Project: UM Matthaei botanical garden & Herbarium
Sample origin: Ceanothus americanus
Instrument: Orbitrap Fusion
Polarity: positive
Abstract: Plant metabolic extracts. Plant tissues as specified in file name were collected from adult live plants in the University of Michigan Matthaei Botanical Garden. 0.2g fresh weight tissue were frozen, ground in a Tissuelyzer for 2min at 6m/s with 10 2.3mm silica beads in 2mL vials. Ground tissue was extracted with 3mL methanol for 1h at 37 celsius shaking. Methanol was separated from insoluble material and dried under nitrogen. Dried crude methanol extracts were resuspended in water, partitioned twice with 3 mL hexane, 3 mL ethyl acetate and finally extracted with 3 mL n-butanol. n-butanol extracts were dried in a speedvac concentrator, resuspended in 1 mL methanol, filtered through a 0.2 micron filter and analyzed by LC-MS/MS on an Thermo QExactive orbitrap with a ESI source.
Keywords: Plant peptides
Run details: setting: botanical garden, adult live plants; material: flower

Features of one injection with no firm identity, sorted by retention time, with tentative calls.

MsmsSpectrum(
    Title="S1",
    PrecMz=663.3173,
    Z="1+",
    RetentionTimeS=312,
    ions=[(663.3162, 100, "precursor"), (635.3218, 26, "C38H43N4O5+ (loss of CO)"), (604.2433, 16, "C36H34N3O6+ (loss of C3H9N)"), (576.2484, 2, "C35H34N3O5+ (loss of C4H9NO)"), (457.1721, 2), (429.1785, 2), (426.1820, 2, "C26H24N3O3+"), (417.1802, 2, "C25H25N2O4+"), (411.1702, 2, "C26H23N2O3+"), (395.1745, 3, "C26H23N2O2+"), (383.1739, 2, "C25H23N2O2+"), (367.1788, 2, "C25H23N2O+"), (355.1300, 2, "C19H19N2O5+"), (309.1228, 8, "C18H17N2O3+"), (308.1875, 6, "C20H24N2O+•"), (293.1279, 2, "C18H17N2O2+"), (282.1122, 2, "C17H16NO3+"), (276.1013, 4, "C18H14NO2+"), (270.1119, 7, "C16H16NO3+"), (265.1331, 2, "C17H17N2O+"), (250.1221, 4, "C17H16NO+"), (249.1142, 8, "C15H13N4+"), (248.1068, 3, "C17H14NO+"), (236.1071, 2, "C16H14NO+"), (222.1273, 2, "C16H16N+"), (207.1487, 2, "C12H19N2O+"), (148.1121, 3, "C10H14N+"), (146.0596, 5, "C9H8NO+"), (145.0520, 2), (136.0754, 2, "C8H10NO+"), (131.0490, 9, "C9H7O+"), (120.0808, 15, "C8H10N+"), (119.0729, 2), (60.0814, 30, "C3H10N+"), (59.0736, 10), (58.0658, 12, "C3H8N+")]
)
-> Ion formula probably C39H43N4O6+.
Ranked candidates for C39H42N4O6 [M+H]+: C[N+](C)(C)C(Cc1ccccc1)C(=O)NC1C(O)=NC(Cc2ccccc2)C(O)=NC(C(=O)[O-])Cc2ccc(cc2)OC1c1ccccc1 (in silico), p=0.15 | none of these, p=0.85

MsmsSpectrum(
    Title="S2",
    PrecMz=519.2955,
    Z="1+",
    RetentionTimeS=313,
    ions=[(519.2956, 100, "precursor"), (491.3007, 72, "C28H43O7+ (loss of CO)"), (363.2039, 1), (237.1593, 2), (210.1722, 2), (209.1645, 2), (167.1174, 1), (143.1176, 25), (134.0962, 3), (129.1021, 2), (126.0913, 2), (84.0812, 4), (58.0658, 5)]
)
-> Ion formula C29H43O8+; adduct and structure open. This scan alone may not settle the call.

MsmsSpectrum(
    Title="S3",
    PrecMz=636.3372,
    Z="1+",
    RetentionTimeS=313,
    ions=[(636.3360, 12, "precursor"), (575.2859, 9, "C32H39N4O6+ (loss of C2H7NO)"), (558.2599, 1), (533.2378, 10, "C29H33N4O6+"), (406.1869, 2), (380.1599, 9, "C21H22N3O4+"), (368.1593, 5, "C20H22N3O4+"), (363.1323, 3), (351.1333, 5, "C20H19N2O4+"), (350.1252, 5, "C18H16N5O3+"), (238.0940, 1), (208.1328, 1), (186.0781, 5, "C9H8N5+"), (185.0706, 3), (170.0603, 2), (159.0915, 7, "C10H11N2+"), (158.1173, 31, "C8H16NO2+"), (147.0438, 3), (131.0727, 2), (130.1227, 1), (130.0650, 6, "C9H8N+"), (114.1278, 100, "C7H16N+"), (72.0814, 2), (58.0659, 1)]
)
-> Ion formula probably C34H46N5O7+.

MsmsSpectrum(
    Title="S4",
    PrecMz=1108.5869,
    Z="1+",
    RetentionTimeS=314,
    ions=[(747.5504, 1), (473.3622, 4, "C30H49O4+"), (455.3505, 6, "C30H47O3+"), (437.3409, 8, "C30H45O2+"), (427.3545, 2), (409.3457, 9, "C29H45O+"), (325.1121, 47, "C12H21O10+"), (295.1015, 33, "C11H19O9+"), (295.0677, 1), (289.0912, 6, "C12H17O8+"), (277.0905, 2), (271.0807, 3), (259.0804, 11, "C11H15O7+"), (249.1840, 2), (241.0697, 10, "C11H13O6+"), (223.0599, 6, "C11H11O5+"), (217.0699, 1), (207.0654, 1), (205.1582, 3), (203.1786, 4, "C15H23+"), (193.0492, 2), (189.1634, 2), (177.1630, 1), (164.0705, 1), (163.0597, 49, "C6H11O5+"), (145.0492, 100, "C6H9O4+"), (133.0494, 11, "C5H9O4+"), (127.0388, 34, "C6H7O3+"), (115.0390, 32, "C5H7O3+"), (109.0285, 4, "C6H5O2+"), (99.0443, 1), (97.0286, 31, "C5H5O2+"), (91.0392, 5, "C3H7O3+"), (87.0449, 1), (85.0288, 57, "C4H5O2+")]
)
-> Tentatively CC1(C)CCC2(C(=O)OC3OC(COC4OC(CO)C(O)C(O)C4O)C(O)C(O)C3O)CCC3(C)C(=CCC4C5(C)CCC(OC6OC(CO)C(O)C(OC7OCC(O)C(O)C7O)C6O)C(C)(CO)C5CCC43C)C2C1 or a related isomer (C53H86O23, [M+NH4]+).

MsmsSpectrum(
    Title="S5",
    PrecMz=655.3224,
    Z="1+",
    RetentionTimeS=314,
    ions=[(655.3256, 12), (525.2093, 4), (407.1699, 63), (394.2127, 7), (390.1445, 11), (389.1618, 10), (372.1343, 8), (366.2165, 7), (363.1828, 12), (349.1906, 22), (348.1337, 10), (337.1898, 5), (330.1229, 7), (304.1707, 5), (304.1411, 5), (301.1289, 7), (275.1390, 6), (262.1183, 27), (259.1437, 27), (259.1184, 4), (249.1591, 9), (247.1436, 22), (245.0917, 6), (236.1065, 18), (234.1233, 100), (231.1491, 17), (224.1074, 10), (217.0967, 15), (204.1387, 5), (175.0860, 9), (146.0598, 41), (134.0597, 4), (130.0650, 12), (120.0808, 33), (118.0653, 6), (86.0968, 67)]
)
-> Fragments with one fitting formula: 130.0650 C9H8N+, 120.0808 C8H10N+, 118.0653 C8H8N+, 86.0968 C5H12N+.

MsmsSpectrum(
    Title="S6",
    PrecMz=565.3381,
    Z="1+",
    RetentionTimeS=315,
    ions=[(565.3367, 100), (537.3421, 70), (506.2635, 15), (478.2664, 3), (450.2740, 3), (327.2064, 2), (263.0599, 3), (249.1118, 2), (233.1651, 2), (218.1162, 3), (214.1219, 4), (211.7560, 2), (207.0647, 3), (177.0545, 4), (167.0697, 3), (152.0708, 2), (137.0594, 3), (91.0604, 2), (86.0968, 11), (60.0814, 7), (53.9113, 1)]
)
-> Losses from the precursor: CO to 537.3421, C3H9N to 506.2635. Fragments with one fitting formula: 86.0968 C5H12N+, 60.0814 C3H10N+.

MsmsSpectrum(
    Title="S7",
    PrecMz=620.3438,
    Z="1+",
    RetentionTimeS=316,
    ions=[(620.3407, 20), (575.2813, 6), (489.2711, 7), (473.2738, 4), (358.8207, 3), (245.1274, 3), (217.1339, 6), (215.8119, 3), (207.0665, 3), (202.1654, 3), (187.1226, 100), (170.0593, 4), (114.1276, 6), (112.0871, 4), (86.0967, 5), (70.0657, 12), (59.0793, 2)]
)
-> Ion formula probably C33H50NO10+. This scan alone may not settle the call. Much of the strong signal is not assigned to this ion.

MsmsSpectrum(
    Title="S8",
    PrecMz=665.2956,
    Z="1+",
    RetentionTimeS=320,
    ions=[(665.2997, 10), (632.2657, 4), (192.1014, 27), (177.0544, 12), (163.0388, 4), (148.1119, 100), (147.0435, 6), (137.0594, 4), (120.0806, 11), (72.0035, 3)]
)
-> Tentative formulas, best first: C25H49N2O18+ 0.35. Fragments with one fitting formula: 148.1119 C10H14N+, 120.0806 C8H10N+.
